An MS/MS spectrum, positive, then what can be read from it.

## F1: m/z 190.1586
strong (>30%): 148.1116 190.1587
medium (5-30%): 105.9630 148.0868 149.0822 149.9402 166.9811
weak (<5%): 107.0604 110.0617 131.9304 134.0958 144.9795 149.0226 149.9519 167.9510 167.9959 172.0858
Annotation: Ion formula probably C13H20N+. RT 12.0 min.

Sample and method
Instrument: Q Exactive
Method: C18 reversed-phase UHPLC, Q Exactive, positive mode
Run type: blank
Project: SEED - Rat Cecum
